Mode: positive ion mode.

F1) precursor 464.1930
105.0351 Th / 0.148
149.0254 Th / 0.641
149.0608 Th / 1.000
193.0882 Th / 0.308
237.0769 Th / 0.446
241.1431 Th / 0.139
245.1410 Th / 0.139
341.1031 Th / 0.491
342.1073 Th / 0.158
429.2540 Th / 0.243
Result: Likely formula C23H26O9 ([M+NH4]+, ion C23H30NO9+). Class: Benzene and substituted derivatives. This scan alone may not settle the call. Confidence 0.91. Retention time: 4.6 min.
Ranked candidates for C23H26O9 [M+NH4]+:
O=C(OCCOCCOC(=O)c1ccccc1C(=O)OCCOCCO)c1ccccc1 (in silico): 20%
something else: 80%
Peaks:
105.0351 C7H5O+
149.0254 C8H5O3+
149.0608 C9H9O2+
193.0882 C11H13O3+
237.0769 C12H13O5+
241.1431 C13H21O4+
245.1410 C12H21O5+

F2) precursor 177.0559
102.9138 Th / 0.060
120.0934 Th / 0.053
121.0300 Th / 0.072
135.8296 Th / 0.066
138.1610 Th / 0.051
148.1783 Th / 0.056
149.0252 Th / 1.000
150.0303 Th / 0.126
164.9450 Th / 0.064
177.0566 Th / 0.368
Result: Tentatively Monoethyl phthalate, CCOC(=O)c1ccccc1C(=O)O (C10H10O4, [M+H-H2O]+). This scan alone may not settle the call. Confidence 0.56. Retention time: 4.6 min.
Ranked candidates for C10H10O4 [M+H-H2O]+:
Monoethyl phthalate, CCOC(=O)c1ccccc1C(=O)O: 56%
something else: 44%
Peaks:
121.0300 C7H5O2+
149.0252 C8H5O3+
177.0566 precursor

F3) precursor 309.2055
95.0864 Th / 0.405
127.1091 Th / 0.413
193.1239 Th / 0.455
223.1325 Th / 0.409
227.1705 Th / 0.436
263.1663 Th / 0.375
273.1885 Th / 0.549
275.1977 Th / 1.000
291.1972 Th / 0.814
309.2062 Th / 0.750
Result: Tentative composition C18H29O4+. This scan alone may not settle the call. Retention time: 4.6 min.

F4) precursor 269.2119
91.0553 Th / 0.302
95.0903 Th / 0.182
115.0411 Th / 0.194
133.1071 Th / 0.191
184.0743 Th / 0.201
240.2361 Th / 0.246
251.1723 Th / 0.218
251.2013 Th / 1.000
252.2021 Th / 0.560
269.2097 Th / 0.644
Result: Mass differences fit H2O to 251.2013. Retention time: 4.6 min.

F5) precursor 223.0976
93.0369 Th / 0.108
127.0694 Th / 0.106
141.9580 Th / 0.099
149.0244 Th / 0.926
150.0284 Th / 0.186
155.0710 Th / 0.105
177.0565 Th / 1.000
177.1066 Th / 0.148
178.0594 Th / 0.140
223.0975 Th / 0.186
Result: Tentatively Diethyl phthalate, CCOC(=O)c1ccccc1C(=O)OCC (C12H14O4, [M+H]+). Confidence 0.56. Retention time: 4.7 min.
Ranked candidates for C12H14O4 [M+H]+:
Diethyl phthalate, CCOC(=O)c1ccccc1C(=O)OCC: 56%
2,2-diethoxy-1-benzofuran-3-one, CCOC1(OCC)Oc2ccccc2C1=O: 5%
something else: 39%
Peaks:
149.0244 C8H5O3+
155.0710 C8H11O3+
177.0565 C10H9O3+
223.0975 precursor

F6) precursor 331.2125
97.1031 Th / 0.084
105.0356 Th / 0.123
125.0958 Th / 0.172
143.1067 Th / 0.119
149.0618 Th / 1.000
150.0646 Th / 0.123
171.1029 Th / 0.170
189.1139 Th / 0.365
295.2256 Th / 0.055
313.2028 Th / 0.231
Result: Tentative composition C17H31O6+. Confidence 0.70. Retention time: 4.7 min.
Ranked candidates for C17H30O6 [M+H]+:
O=C(O)CCCCCCCOC(=O)CCCCCCCC(=O)O (in silico): 10%
something else: 90%
Peaks:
97.1031 C7H13+
105.0356 C7H5O+
125.0958 C8H13O+
143.1067 C8H15O2+
149.0618 C9H9O2+
171.1029 C9H15O3+
189.1139 C9H17O4+
313.2028 C17H29O5+

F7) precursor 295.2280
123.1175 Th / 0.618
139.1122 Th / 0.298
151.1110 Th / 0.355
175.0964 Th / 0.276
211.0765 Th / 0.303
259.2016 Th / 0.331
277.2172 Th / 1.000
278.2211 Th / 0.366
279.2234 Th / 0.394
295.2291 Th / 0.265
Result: Tentative composition C18H31O3+. Some main peaks are unassigned, so the spectrum may be mixed. Retention time: 4.7 min.

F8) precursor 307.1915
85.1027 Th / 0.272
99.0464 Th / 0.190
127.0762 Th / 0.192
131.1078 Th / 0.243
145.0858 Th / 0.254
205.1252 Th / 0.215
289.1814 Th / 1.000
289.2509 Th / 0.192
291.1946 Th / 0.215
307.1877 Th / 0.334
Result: Tentative composition C18H27O4+. This scan alone may not settle the call. Retention time: 4.7 min.

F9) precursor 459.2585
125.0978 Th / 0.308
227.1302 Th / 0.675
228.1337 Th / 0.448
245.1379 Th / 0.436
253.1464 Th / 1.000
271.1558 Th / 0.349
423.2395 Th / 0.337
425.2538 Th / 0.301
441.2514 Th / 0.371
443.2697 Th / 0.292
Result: Mass differences fit H2O to 441.2514, 2 H2O to 423.2395. Retention time: 4.8 min.

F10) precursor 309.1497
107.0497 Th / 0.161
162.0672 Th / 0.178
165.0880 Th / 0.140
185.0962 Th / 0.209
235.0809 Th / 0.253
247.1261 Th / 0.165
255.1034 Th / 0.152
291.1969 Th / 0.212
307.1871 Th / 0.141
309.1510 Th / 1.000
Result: Ion formula C20H21O3+; adduct and structure open. This scan alone may not settle the call. Retention time: 4.8 min.

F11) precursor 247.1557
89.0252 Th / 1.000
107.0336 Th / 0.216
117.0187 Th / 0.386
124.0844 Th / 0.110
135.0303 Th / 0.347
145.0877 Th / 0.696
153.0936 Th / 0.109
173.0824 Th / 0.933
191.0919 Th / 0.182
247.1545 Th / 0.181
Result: [M+H]+ of C12H22O5, probably dibutyl (s)-malate, CCCCOC(=O)CC(O)C(=O)OCCCC. Confidence 0.70. Retention time: 4.8 min.
Ranked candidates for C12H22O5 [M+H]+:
dibutyl (s)-malate, CCCCOC(=O)CC(O)C(=O)OCCCC: 70%
something else: 30%
Peaks:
89.0252 C3H5O3+
107.0336 C3H7O4+
117.0187 C4H5O4+
135.0303 C4H7O5+
145.0877 C7H13O3+
153.0936 C9H13O2+
173.0824 C8H13O4+
191.0919 C8H15O5+
247.1545 precursor

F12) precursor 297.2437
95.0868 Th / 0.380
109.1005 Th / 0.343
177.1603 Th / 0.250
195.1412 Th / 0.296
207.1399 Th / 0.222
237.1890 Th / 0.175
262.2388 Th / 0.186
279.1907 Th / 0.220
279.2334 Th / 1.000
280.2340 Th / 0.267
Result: Ion formula C18H33O3+; adduct and structure open. Some main peaks are unassigned, so the spectrum may be mixed. Retention time: 4.8 min.

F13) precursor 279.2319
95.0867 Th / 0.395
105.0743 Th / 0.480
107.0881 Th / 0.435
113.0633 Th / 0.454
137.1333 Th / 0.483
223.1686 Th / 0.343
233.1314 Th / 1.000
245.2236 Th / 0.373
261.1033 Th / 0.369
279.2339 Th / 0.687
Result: Tentative composition C18H31O2+. This scan alone may not settle the call. Some main peaks are unassigned, so the spectrum may be mixed. Retention time: 4.8 min.

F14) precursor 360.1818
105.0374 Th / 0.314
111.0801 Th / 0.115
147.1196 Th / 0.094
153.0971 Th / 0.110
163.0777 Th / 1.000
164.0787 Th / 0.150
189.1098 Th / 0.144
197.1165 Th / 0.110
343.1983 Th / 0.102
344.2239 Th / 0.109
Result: Tentative composition C20H26NO5+. Confidence 0.57. Retention time: 4.9 min.
Peaks:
111.0801 C7H11O+
147.1196 C11H15+
163.0777 C10H11O2+

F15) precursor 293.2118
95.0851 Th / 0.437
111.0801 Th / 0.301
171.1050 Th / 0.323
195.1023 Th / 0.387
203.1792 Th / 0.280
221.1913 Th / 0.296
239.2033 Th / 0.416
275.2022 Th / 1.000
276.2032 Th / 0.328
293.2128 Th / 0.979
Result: Tentative composition C18H29O3+. Confidence 0.80. Retention time: 4.9 min.
Peaks:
95.0851 C7H11+
111.0801 C7H11O+
195.1023 C11H15O3+
203.1792 C15H23+
221.1913 C15H25O+
239.2033 C15H27O2+
275.2022 C18H27O2+
293.2128 precursor

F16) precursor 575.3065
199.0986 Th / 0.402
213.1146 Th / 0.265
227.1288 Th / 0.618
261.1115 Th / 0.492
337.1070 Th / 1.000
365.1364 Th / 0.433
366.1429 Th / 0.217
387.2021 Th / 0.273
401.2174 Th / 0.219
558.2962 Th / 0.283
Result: Ion formula C28H47O12+; adduct and structure open. This scan alone may not settle the call. Retention time: 4.9 min.

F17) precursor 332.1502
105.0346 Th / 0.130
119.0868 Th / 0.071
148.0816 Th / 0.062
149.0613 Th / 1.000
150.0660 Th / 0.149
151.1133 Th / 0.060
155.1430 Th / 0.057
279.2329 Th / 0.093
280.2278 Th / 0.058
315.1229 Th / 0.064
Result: Tentative composition C18H22NO5+. Confidence 0.57. Retention time: 5.0 min.
Peaks:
105.0346 C7H5O+
119.0868 C9H11+
149.0613 C9H9O2+
151.1133 C10H15O+
315.1229 C18H19O5+

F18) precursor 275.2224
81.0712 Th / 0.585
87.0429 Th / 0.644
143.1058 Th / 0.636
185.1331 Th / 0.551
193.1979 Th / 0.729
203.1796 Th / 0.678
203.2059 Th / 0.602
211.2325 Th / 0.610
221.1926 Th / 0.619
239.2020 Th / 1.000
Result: Tentative composition C15H31O4+. Retention time: 5.0 min.

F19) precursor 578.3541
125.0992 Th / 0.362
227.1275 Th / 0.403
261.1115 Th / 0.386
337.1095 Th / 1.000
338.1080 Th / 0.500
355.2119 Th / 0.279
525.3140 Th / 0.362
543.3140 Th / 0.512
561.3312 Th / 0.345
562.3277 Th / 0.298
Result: Mass differences fit NH3 to 561.3312, H2O + NH3 to 543.3140. Ranked ion formulas (unconfirmed): C35H48NO6+ (score 0.08, explains 73%). Retention time: 5.0 min.

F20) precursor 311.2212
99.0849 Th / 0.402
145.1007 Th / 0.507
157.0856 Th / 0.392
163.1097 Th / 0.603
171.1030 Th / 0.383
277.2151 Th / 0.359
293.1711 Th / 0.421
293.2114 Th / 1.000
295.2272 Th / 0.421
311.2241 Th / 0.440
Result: Tentative composition C18H31O4+. This scan alone may not settle the call. Retention time: 5.0 min.

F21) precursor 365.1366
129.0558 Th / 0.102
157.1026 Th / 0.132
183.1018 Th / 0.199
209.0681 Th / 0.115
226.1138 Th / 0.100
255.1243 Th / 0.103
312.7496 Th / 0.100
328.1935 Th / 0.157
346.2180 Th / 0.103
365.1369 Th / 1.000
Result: Tentative composition C20H22NaO5+. Another ion of the same compound would help confirm this. Retention time: 5.0 min.

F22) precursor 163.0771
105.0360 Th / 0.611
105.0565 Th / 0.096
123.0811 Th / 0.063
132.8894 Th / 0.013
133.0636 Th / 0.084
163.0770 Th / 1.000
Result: Ion formula C10H11O2+; adduct and structure open. This scan alone may not settle the call. Confidence 0.92. Retention time: 5.1 min.
Ranked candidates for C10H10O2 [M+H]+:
Benzoylacetone, CC(=O)CC(=O)c1ccccc1: 33%
Allyl benzoate, C=CCOC(=O)c1ccccc1: 14%
something else: 53%
Peaks:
105.0360 C7H5O+
163.0770 precursor

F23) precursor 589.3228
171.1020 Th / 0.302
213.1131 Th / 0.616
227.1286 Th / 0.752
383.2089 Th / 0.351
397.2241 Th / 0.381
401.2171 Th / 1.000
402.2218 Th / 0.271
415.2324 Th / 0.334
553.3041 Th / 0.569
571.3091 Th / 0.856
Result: Tentative composition C29H49O12+. Retention time: 5.1 min.
Peaks:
171.1020 C9H15O3+
213.1131 C11H17O4+
227.1286 C12H19O4+
383.2089 C20H31O7+
397.2241 C21H33O7+
401.2171 C20H33O8+
415.2324 C21H35O8+
553.3041 C29H45O10+

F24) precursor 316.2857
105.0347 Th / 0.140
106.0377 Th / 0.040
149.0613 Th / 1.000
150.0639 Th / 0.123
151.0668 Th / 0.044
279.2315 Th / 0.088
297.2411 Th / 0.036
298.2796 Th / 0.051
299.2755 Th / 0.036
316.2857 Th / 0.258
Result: Tentative composition C18H38NO3+. This spectrum alone may not be enough to confirm it. Some main peaks are unassigned, so the spectrum may be mixed. Retention time: 5.1 min.

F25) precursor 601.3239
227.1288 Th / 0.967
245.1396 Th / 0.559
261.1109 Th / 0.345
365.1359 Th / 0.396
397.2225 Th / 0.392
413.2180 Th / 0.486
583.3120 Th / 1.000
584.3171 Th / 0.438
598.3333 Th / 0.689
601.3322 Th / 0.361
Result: Mass differences fit H2O to 583.3120. Retention time: 5.2 min.

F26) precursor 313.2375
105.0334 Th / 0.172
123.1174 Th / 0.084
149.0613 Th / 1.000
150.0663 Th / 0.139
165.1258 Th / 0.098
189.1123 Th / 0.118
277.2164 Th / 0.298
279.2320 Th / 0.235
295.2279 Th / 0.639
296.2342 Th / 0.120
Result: Likely formula C18H32O4 ([M+H]+, ion C18H33O4+). Confidence 0.78. Retention time: 5.2 min.
Peaks:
105.0334 C7H5O+
123.1174 C9H15+
149.0613 C9H9O2+
189.1123 C9H17O4+
277.2164 C18H29O2+
295.2279 C18H31O3+

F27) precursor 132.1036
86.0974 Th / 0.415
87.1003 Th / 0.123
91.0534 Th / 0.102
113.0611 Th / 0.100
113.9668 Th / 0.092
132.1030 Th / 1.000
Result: Likely formula C6H13NO2 ([M+H]+, ion C6H14NO2+). Retention time: 5.2 min.

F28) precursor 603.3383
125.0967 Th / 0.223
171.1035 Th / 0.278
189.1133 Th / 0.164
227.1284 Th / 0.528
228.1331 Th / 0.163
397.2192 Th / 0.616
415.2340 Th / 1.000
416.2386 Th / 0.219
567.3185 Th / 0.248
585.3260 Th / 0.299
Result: Tentative composition C30H51O12+. Retention time: 5.3 min.
Peaks:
125.0967 C8H13O+
171.1035 C9H15O3+
189.1133 C9H17O4+
227.1284 C12H19O4+
415.2340 C21H35O8+
567.3185 C30H47O10+
585.3260 C30H49O11+

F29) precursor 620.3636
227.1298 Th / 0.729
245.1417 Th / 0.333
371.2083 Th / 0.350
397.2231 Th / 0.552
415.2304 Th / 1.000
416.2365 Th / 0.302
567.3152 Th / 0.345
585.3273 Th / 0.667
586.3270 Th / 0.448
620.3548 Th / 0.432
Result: Mass differences fit H2O + NH3 to 585.3273. Ranked ion formulas (unconfirmed): C37H50NO7+ (score 0.18, explains 91%). Retention time: 5.3 min.

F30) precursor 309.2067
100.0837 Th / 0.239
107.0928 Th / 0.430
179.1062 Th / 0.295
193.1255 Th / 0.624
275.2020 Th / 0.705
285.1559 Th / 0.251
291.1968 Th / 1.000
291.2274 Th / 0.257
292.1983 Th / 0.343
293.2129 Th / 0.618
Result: Ion formula C18H29O4+; adduct and structure open. This scan alone may not settle the call. Retention time: 5.3 min.

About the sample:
Species: Homo sapiens
Acquired on: maXis
Preparation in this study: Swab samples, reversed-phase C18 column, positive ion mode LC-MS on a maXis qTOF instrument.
Material: skin swab, foot
Method: C18 column, positive mode, maXis
Dataset: Surferbiome Morocco
Tags: surferbiome, americangut
Repository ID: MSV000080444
